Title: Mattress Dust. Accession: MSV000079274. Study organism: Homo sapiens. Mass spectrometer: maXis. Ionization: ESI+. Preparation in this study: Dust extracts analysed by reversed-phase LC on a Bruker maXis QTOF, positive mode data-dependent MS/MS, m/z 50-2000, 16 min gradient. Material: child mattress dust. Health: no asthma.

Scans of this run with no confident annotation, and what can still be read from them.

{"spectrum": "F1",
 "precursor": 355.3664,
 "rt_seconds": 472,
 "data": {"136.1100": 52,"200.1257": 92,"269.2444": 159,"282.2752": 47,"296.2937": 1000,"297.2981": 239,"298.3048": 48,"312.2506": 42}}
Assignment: Ion formula probably C22H47N2O+. This scan alone may not settle the call. Estimated probability 0.73.
Ranked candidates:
3-(hexadecanoylamino)propyl-trimethylazanium, CCCCCCCCCCCCCCCC(=O)NCCC[N+](C)(C)C as [M]+: 0.14
N-[3-(propylamino)propyl]hexadecanamide, CCCCCCCCCCCCCCCC(=O)NCCCNCCC as [M+H]+: 0.03
other: 0.83

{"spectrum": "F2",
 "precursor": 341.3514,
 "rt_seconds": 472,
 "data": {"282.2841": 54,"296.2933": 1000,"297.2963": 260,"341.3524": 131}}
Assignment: Ion formula probably C21H45N2O+. Class: Fatty Acyls. Estimated probability 0.63.
Ranked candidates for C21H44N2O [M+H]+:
N-[3-(dimethylamino)propyl]hexadecanamide, CCCCCCCCCCCCCCCC(=O)NCCCN(C)C: 0.18
N-[2-(dimethylamino)ethyl]heptadecanamide, CCCCCCCCCCCCCCCCC(=O)NCCN(C)C: 0.05
N-[2-(dimethylamino)ethyl]-N-methylhexadecanamide, CCCCCCCCCCCCCCCC(=O)N(C)CCN(C)C: 0.04
other: 0.73

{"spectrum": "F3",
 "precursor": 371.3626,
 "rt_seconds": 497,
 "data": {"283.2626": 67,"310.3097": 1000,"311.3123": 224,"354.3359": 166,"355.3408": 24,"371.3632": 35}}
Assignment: Peaks explained: 354.3359 C22H44NO2+, 310.3097 C20H40NO+, 283.2626 C18H35O2+. Likely formula C22H46N2O2 ([M+H]+, ion C22H47N2O2+). Estimated probability 0.99.
Ranked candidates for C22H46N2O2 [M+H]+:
N-[2-(2-hydroxyethylamino)ethyl]octadecanamide, CCCCCCCCCCCCCCCCCC(=O)NCCNCCO: 0.30
N-(2-aminoethyl)-N-(2-hydroxyethyl)octadecanamide, CCCCCCCCCCCCCCCCCC(=O)N(CCN)CCO: 0.03
other: 0.67

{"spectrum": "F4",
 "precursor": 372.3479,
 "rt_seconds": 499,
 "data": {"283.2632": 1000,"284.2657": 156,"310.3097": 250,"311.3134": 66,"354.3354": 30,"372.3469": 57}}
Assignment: Likely formula C22H45NO3 ([M+H]+, ion C22H46NO3+). Estimated probability 0.82.
Ranked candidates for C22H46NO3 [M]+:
2-hexadecanoyloxyethyl-(2-hydroxyethyl)-dimethylazanium, CCCCCCCCCCCCCCCC(=O)OCC[N+](C)(C)CCO: 0.11
other: 0.89

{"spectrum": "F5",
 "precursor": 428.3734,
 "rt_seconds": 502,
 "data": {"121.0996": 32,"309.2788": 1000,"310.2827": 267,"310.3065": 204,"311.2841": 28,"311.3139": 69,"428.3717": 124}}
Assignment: Tentatively CCCCCCCCC=CCCCCCCCC(=O)OCC[N+](C)(CCO)CCO or a related isomer (C25H50NO4, [M]+). Estimated probability 0.58.
Ranked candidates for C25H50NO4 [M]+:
CCCCCCCCC=CCCCCCCCC(=O)OCC[N+](C)(CCO)CCO: 0.58
other: 0.42

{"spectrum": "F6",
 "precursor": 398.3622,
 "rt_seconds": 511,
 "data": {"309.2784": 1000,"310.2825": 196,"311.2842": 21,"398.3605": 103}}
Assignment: Tentatively CCCCCCCCC=CCCCCCCCC(=O)OCC[N+](C)(C)CCO or a related isomer (C24H48NO3, [M]+). Class: Fatty Acyls. Estimated probability 0.58.
Ranked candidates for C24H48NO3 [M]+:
CCCCCCCCC=CCCCCCCCC(=O)OCC[N+](C)(C)CCO: 0.58
other: 0.42

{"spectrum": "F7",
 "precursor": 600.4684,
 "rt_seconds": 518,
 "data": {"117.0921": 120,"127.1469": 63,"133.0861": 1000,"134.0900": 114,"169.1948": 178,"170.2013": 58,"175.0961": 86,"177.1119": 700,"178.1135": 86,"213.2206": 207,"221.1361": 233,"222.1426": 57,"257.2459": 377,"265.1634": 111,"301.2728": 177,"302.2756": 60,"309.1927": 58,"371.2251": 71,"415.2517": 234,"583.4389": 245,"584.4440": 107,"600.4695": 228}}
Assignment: Main product ions: 583.4389 C30H63O10+, 415.2517 C18H39O10+, 257.2459 C16H33O2+, 221.1361 C10H21O5+, 177.1119 C8H17O4+, 133.0861 C6H13O3+. Tentatively Polidocanol, CCCCCCCCCCCCOCCOCCOCCOCCOCCOCCOCCOCCOCCO or a related isomer (C30H62O10, [M+NH4]+). Class: Organooxygen compounds. Estimated probability 0.58.
Ranked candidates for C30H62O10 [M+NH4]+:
Polidocanol, CCCCCCCCCCCCOCCOCCOCCOCCOCCOCCOCCOCCOCCO: 0.58
other: 0.42

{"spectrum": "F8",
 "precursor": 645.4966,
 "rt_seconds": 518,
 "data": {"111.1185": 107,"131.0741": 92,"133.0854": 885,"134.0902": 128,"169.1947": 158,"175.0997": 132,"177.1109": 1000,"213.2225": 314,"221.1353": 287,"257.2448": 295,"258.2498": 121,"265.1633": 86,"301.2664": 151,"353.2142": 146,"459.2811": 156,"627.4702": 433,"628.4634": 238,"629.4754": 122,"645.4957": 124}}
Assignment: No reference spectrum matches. Formula: undetermined. Small ions: 169.1947 C12H25+, 111.1185 C8H15+.

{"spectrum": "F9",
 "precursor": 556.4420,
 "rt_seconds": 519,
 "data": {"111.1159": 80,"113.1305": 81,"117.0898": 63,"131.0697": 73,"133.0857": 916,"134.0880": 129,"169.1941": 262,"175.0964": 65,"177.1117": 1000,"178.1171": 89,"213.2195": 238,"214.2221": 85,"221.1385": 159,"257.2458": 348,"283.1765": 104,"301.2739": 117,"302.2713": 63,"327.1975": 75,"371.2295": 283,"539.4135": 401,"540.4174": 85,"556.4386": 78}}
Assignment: Fragments: 539.4135 C28H59O9+, 371.2295 C16H35O9+, 257.2458 C16H33O2+, 177.1117 C8H17O4+, 169.1941 C12H25+, 133.0857 C6H13O3+. Tentatively Octaethylene glycol monododecyl ether, CCCCCCCCCCCCOCCOCCOCCOCCOCCOCCOCCOCCO or a related isomer (C28H58O9, [M+NH4]+). Class: Organooxygen compounds. Estimated probability 0.60.
Ranked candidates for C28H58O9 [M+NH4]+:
Octaethylene glycol monododecyl ether, CCCCCCCCCCCCOCCOCCOCCOCCOCCOCCOCCOCCO: 0.60
other: 0.40

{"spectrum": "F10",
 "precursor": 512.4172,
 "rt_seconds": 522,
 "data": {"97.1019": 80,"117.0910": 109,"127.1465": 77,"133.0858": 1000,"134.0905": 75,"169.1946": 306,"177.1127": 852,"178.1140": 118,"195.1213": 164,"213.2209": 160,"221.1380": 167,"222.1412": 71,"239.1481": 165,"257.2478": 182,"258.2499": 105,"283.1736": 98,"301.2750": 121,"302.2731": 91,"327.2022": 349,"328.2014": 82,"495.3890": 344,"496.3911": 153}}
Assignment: Main product ions: 495.3890 C26H55O8+, 327.2022 C14H31O8+, 257.2478 C16H33O2+, 177.1127 C8H17O4+, 169.1946 C12H25+, 133.0858 C6H13O3+. Tentatively Dodecylheptaglycol, CCCCCCCCCCCCOCCOCCOCCOCCOCCOCCOCCO or a related isomer (C26H54O8, [M+NH4]+). Class: Organooxygen compounds. Estimated probability 0.64.
Ranked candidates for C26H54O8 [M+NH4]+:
Dodecylheptaglycol, CCCCCCCCCCCCOCCOCCOCCOCCOCCOCCOCCO: 0.64
other: 0.36

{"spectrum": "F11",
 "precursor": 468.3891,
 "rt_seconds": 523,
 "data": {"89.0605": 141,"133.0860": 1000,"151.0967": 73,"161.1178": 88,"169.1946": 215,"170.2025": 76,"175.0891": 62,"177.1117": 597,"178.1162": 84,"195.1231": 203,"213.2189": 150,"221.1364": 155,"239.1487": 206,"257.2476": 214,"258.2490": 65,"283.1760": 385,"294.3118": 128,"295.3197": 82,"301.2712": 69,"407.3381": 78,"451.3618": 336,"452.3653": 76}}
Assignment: Fragments: 451.3618 C24H51O7+, 283.1760 C12H27O7+. Tentatively Hexaethylene glycol monododecyl ether, CCCCCCCCCCCCOCCOCCOCCOCCOCCOCCO or a related isomer (C24H50O7, [M+NH4]+). Class: Organooxygen compounds. Estimated probability 0.53.
Ranked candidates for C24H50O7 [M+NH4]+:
Hexaethylene glycol monododecyl ether, CCCCCCCCCCCCOCCOCCOCCOCCOCCOCCO: 0.53
other: 0.47

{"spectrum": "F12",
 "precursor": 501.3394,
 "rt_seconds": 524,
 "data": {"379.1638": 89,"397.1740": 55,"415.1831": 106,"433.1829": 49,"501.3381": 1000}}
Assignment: Ion formula probably C25H50NaO8+. This scan alone may not settle the call.

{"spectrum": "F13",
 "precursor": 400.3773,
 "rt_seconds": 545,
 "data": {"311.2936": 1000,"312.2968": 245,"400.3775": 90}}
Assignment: Tentatively 2-hydroxyethyl-dimethyl-(2-octadecanoyloxyethyl)azanium, CCCCCCCCCCCCCCCCCC(=O)OCC[N+](C)(C)CCO or a related isomer (C24H50NO3, [M]+). Estimated probability 0.59.
Ranked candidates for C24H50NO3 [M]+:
2-hydroxyethyl-dimethyl-(2-octadecanoyloxyethyl)azanium, CCCCCCCCCCCCCCCCCC(=O)OCC[N+](C)(C)CCO: 0.59
other: 0.41

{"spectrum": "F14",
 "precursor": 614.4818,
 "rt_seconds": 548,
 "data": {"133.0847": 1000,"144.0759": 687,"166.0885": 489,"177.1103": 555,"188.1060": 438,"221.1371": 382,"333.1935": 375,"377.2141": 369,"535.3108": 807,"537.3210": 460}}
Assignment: Main product ions: 221.1371 C10H21O5+, 188.1060 C12H14NO+, 177.1103 C8H17O4+, 133.0847 C6H13O3+. Ion formula probably C31H68NO10+.

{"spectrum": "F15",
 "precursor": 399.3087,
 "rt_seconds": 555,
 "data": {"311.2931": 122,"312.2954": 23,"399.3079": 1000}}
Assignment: Tentatively 2-[2-[2-(2-tridecan-7-yloxyethoxy)ethoxy]ethoxy]ethanol, CCCCCCC(CCCCCC)OCCOCCOCCOCCO or a related isomer (C21H44O5, [M+Na]+). Class: Organooxygen compounds. This ion alone may not settle the call. Estimated probability 0.52.
